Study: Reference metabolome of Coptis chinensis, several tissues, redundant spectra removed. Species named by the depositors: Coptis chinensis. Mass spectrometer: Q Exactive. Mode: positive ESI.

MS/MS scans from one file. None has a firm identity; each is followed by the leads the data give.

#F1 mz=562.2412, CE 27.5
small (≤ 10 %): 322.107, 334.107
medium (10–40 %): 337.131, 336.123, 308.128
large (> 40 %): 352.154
Candidate ion formulas, none certain: C30H37NNaO8+, score 0.44.

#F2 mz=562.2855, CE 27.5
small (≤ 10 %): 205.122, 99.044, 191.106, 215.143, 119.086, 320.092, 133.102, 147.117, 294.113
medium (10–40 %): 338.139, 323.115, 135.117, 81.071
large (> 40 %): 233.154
Tentative composition C26H44NO12+. Estimated probability 0.84.
Peak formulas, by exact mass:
- 81.071: C6H9+
- 99.044: C5H7O2+
- 119.086: C9H11+
- 133.102: C10H13+
- 135.117: C10H15+
- 147.117: C11H15+
- 191.106: C12H15O2+
- 205.122: C13H17O2+
- 215.143: C15H19O+
- 233.154: C15H21O2+
- 294.113: C18H16NO3+

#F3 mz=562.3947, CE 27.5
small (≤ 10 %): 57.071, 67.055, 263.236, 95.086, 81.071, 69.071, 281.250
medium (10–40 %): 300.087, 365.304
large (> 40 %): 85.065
Tentative composition C29H56NO9+. Estimated probability 0.62.
Peak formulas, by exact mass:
- 57.071: C4H9+
- 67.055: C5H7+
- 69.071: C5H9+
- 81.071: C6H9+
- 85.065: C5H9O+
- 95.086: C7H11+
- 263.236: C18H31O+
- 365.304: C23H41O3+ (C6H15NO6 lost)

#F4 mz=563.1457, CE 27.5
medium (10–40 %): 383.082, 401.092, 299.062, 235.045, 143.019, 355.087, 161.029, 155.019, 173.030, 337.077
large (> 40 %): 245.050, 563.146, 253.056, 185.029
Precursor loses C6H10O5 to 401.092, C6H12O6 to 383.082.

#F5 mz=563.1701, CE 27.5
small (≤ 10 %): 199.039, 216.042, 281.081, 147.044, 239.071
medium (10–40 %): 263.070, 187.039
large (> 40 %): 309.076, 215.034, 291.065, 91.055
Ion C34H27O8+, likely [M+H]+ of C34H26O8; structure open. Class: Benzene and substituted derivatives. Estimated probability 0.98.
Structure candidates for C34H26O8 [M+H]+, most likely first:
- Vialinin A, O=C(Cc1ccccc1)Oc1c(OC(=O)Cc2ccccc2)c(-c2ccc(O)cc2)c(O)c(O)c1-c1ccc(O)cc1 (30%)
- Ganbajunin E, O=C(Cc1ccccc1)Oc1c(O)c(-c2ccc(O)cc2)c(OC(=O)Cc2ccccc2)c(O)c1-c1ccc(O)cc1 (13%)
- not listed (57%)
Peak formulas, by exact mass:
- 91.055: C7H7+
- 187.039: C11H7O3+
- 199.039: C12H7O3+
- 215.034: C12H7O4+
- 263.070: C17H11O3+
- 281.081: C17H13O4+
- 291.065: C18H11O4+
- 309.076: C18H13O5+

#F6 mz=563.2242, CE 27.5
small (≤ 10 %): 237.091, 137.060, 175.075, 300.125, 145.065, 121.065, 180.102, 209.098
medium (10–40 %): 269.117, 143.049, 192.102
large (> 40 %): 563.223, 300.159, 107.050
Candidate ion formulas, none certain: C27H35N2O11+, score 0.12. Fragments with one fitting formula: 121.065 C8H9O+, 107.050 C7H7O+.

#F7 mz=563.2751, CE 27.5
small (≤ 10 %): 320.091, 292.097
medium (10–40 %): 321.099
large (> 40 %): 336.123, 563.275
Tentative composition C32H39N2O7+. Estimated probability 0.61.
Peak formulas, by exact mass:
- 292.097: C18H14NO3+
- 320.091: C19H14NO4+
- 321.099: C19H15NO4+•
- 336.123: C20H18NO4+
- 563.275: C32H39N2O7+ precursor

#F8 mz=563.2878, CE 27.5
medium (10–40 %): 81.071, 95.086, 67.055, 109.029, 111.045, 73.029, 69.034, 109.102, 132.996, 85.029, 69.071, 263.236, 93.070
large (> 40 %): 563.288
Fragments with one fitting formula: 111.045 C6H7O2+, 109.102 C8H13+, 109.029 C6H5O2+, 95.086 C7H11+, 93.070 C7H9+, 85.029 C4H5O2+, 81.071 C6H9+, 69.071 C5H9+, 69.034 C4H5O+.
